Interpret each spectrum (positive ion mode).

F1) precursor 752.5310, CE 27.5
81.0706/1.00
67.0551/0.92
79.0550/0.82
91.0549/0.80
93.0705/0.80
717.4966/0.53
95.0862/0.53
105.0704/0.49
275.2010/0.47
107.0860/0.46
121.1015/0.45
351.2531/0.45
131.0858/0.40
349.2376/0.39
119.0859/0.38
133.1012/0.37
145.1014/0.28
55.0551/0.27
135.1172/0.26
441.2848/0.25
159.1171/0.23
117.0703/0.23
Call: Neutral losses: H2O + NH3 to 717.4966. Low-mass fragments fit 159.1171 C12H15+, 145.1014 C11H13+, 135.1172 C10H15+, 133.1012 C10H13+, 131.0858 C10H11+, 121.1015 C9H13+, 119.0859 C9H11+, 117.0703 C9H9+, 107.0860 C8H11+, 105.0704 C8H9+, 95.0862 C7H11+, 93.0705 C7H9+, 91.0549 C7H7+, 81.0706 C6H9+. Possible markers: 91.0549 (benzyl or tropylium).

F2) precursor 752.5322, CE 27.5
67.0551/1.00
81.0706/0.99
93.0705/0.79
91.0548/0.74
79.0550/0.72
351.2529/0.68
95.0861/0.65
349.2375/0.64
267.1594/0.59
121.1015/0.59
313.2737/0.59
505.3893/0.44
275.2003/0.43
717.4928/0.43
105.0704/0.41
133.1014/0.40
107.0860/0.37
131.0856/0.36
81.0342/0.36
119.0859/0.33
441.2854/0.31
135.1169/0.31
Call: Low-mass fragments fit 135.1169 C10H15+, 133.1014 C10H13+, 131.0856 C10H11+, 121.1015 C9H13+, 119.0859 C9H11+, 107.0860 C8H11+, 105.0704 C8H9+, 95.0861 C7H11+, 93.0705 C7H9+, 91.0548 C7H7+, 81.0706 C6H9+, 81.0342 C5H5O+, 79.0550 C6H7+. Possible markers: 91.0548 (benzyl or tropylium).

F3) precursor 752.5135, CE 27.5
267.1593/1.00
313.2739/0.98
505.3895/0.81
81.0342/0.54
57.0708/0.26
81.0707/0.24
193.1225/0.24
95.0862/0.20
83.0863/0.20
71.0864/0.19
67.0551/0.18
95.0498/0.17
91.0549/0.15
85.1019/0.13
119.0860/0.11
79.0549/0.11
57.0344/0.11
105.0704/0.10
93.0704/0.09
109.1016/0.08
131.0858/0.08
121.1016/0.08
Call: Low-mass fragments fit 131.0858 C10H11+, 121.1016 C9H13+, 119.0860 C9H11+, 109.1016 C8H13+, 105.0704 C8H9+, 95.0862 C7H11+, 95.0498 C6H7O+, 93.0704 C7H9+, 91.0549 C7H7+, 85.1019 C6H13+, 83.0863 C6H11+, 81.0342 C5H5O+, 79.0549 C6H7+.

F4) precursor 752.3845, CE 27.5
83.0498/1.00 (C5H7O+)
55.0551/0.53 (C4H7+)
171.1169/0.35 (C13H15+)
213.1275/0.28 (C15H17O+)
183.1170/0.27 (C14H15+)
105.0704/0.26 (C8H9+)
185.1327/0.26 (C14H17+)
157.1014/0.23 (C12H13+)
405.2071/0.21 (C26H29O4+)
625.2977/0.20
119.0858/0.19 (C9H11+)
245.1538/0.19 (C16H21O2+)
91.0547/0.16 (C7H7+)
169.1013/0.16 (C13H13+)
143.0855/0.15 (C11H11+)
273.1477/0.14
131.0852/0.13 (C10H11+)
145.1010/0.12 (C11H13+)
433.2006/0.12
133.0650/0.12 (C9H9O+)
133.1010/0.12 (C10H13+)
465.2276/0.12
Call: Likely formula C38H54O14 ([M+NH4]+, ion C38H58NO14+). Confidence 0.78.

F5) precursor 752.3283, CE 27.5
131.0493/1.00 (C9H7O+)
103.0547/0.44 (C8H7+)
227.1066/0.18 (C15H15O2+)
132.0525/0.15
199.1117/0.12 (C14H15O+)
465.1914/0.10 (C27H29O7+)
105.0703/0.09 (C8H9+)
287.1250/0.09
171.1171/0.08 (C13H15+)
119.0856/0.08 (C9H11+)
159.0806/0.08 (C11H11O+)
143.0859/0.07 (C11H11+)
91.0547/0.07 (C7H7+)
185.0955/0.07
201.1270/0.07 (C14H17O+)
173.0958/0.06 (C12H13O+)
259.1307/0.06
95.0497/0.06 (C6H7O+)
149.0599/0.06 (C9H9O2+)
157.1017/0.06 (C12H13+)
129.0703/0.06 (C10H9+)
183.1168/0.06 (C14H15+)
Call: Best ion formula, uncertain: C40H50NO13+. Confidence 0.60.

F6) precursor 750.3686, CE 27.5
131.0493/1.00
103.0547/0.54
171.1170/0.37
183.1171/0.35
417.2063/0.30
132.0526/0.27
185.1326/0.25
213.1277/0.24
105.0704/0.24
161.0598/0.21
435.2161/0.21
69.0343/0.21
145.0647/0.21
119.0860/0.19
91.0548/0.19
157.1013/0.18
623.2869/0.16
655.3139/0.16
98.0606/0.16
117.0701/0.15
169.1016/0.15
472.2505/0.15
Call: Low-mass fragments fit 171.1170 C13H15+, 169.1016 C13H13+, 157.1013 C12H13+, 145.0647 C10H9O+, 119.0860 C9H11+, 117.0701 C9H9+, 105.0704 C8H9+, 103.0547 C8H7+, 98.0606 C5H8NO+, 91.0548 C7H7+. Possible markers: 91.0548 (benzyl or tropylium).

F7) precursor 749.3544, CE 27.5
131.0493/1.00 (C9H7O+)
103.0547/0.49 (C8H7+)
501.2483/0.34 (C28H37O8+)
469.2222/0.26 (C27H33O7+)
213.1272/0.22 (C15H17O+)
83.0498/0.13 (C5H7O+)
105.0704/0.13 (C8H9+)
171.1169/0.13 (C13H15+)
183.1169/0.13 (C14H15+)
451.2092/0.12
145.1013/0.12 (C11H13+)
391.1901/0.11
157.1017/0.11 (C12H13+)
91.0549/0.11 (C7H7+)
199.1116/0.10 (C14H15O+)
133.1014/0.10 (C10H13+)
173.0968/0.10 (C12H13O+)
419.1855/0.10 (C26H27O5+)
273.1483/0.10 (C17H21O3+)
119.0859/0.10 (C9H11+)
185.1326/0.10 (C14H17+)
601.3043/0.10 (C33H45O10+)
Call: Likely formula C42H52O12 ([M+H]+, ion C42H53O12+). Confidence 0.89.

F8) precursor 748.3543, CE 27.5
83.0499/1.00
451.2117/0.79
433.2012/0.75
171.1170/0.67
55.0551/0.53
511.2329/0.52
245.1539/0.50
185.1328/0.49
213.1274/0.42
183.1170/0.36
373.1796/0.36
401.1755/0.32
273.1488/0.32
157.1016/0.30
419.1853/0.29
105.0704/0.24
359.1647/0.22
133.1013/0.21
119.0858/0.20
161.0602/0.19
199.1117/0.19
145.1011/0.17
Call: Candidate ion formulas, none certain: C38H54NO14+ (score 0.52, explains 94%). Assuming C38H54NO14+: fragments: 511.2329 C29H35O8+, 451.2117 C27H31O6+, 433.2012 C27H29O5+, 419.1853 C26H27O5+, 401.1755 C26H25O4+, 373.1796 C25H25O3+, 359.1647 C24H23O3+, 273.1488 C17H21O3+, 245.1539 C16H21O2+, 213.1274 C15H17O+, 199.1117 C14H15O+, 185.1328 C14H17+, 183.1170 C14H15+, 171.1170 C13H15+, 161.0602 C10H9O2+, 157.1016 C12H13+, 145.1011 C11H13+, 133.1013 C10H13+, 119.0858 C9H11+, 105.0704 C8H9+, 83.0499 C5H7O+, 55.0551 C4H7+.

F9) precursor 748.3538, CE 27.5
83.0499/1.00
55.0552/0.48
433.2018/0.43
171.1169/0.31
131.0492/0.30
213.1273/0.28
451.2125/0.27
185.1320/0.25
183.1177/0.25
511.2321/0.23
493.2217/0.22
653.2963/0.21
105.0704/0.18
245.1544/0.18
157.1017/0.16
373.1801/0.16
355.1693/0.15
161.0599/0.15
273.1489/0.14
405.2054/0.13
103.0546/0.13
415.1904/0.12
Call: Low-mass fragments fit 171.1169 C13H15+, 157.1017 C12H13+, 105.0704 C8H9+, 103.0546 C8H7+, 83.0499 C5H7O+.

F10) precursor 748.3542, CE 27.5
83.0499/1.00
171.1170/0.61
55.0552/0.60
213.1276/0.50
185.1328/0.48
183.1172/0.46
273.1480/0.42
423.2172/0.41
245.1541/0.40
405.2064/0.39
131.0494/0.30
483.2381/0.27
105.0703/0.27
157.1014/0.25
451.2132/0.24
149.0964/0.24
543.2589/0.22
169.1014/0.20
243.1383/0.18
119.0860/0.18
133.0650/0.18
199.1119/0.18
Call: Low-mass fragments fit 171.1170 C13H15+, 169.1014 C13H13+, 157.1014 C12H13+, 149.0964 C10H13O+, 119.0860 C9H11+, 105.0703 C8H9+, 83.0499 C5H7O+.

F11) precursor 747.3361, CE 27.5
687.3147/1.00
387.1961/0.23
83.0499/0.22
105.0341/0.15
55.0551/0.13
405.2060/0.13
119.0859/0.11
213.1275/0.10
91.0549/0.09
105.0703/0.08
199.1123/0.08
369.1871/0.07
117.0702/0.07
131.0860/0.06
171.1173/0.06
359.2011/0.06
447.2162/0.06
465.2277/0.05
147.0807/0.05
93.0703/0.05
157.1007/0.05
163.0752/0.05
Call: Candidate ion formulas, none certain: C35H56O15P+ (score 0.16, explains 95%). Low-mass fragments fit 171.1173 C13H15+, 131.0860 C10H11+, 119.0859 C9H11+, 117.0702 C9H9+, 105.0703 C8H9+, 91.0549 C7H7+, 83.0499 C5H7O+.

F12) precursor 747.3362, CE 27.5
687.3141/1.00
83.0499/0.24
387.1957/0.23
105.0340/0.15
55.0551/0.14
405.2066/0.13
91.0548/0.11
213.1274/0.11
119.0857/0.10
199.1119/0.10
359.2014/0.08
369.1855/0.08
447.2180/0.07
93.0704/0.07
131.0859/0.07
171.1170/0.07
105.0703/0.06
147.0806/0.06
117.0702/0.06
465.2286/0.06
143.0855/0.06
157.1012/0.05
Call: Candidate ion formulas, none certain: C40H52NaO12+ (score 0.12, explains 95%). Low-mass fragments fit 171.1170 C13H15+, 157.1012 C12H13+, 143.0855 C11H11+, 131.0859 C10H11+, 119.0857 C9H11+, 117.0702 C9H9+, 105.0703 C8H9+, 93.0704 C7H9+, 91.0548 C7H7+, 83.0499 C5H7O+.

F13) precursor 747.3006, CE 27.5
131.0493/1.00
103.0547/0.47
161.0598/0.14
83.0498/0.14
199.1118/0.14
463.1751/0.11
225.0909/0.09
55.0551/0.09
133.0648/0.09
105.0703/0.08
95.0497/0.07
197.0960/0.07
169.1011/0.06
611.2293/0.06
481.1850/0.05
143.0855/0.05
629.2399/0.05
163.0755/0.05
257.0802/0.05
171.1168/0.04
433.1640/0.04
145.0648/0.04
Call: Low-mass fragments fit 143.0855 C11H11+, 133.0648 C9H9O+, 105.0703 C8H9+, 103.0547 C8H7+, 95.0497 C6H7O+, 83.0498 C5H7O+.

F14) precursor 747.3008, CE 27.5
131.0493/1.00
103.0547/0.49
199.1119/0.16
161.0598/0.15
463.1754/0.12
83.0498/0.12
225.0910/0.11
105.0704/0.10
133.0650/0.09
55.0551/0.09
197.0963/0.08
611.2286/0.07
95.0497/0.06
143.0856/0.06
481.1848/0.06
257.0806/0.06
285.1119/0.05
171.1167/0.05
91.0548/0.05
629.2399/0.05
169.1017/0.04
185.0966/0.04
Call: Low-mass fragments fit 143.0856 C11H11+, 105.0704 C8H9+, 103.0547 C8H7+, 95.0497 C6H7O+, 83.0498 C5H7O+.

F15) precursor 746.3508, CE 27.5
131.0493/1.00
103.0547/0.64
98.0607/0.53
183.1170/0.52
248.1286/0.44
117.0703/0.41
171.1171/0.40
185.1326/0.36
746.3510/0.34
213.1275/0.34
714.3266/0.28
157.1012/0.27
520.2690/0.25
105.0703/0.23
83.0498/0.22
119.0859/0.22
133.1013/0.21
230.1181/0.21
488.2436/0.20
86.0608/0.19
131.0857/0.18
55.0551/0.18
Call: Candidate ion formulas, none certain: C35H57NO14P+ (score 0.21, explains 100%). Neutral losses: CH4O to 714.3266. Low-mass fragments fit 171.1171 C13H15+, 157.1012 C12H13+, 133.1013 C10H13+, 131.0857 C10H11+, 119.0859 C9H11+, 117.0703 C9H9+, 105.0703 C8H9+, 103.0547 C8H7+, 98.0607 C5H8NO+, 86.0608 C4H8NO+, 83.0498 C5H7O+.

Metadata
Species named by the depositors: Melia azedarach
MS platform: Q Exactive
Data set: Reference metabolome of Melia azedarach, several tissues, redundant spectra removed
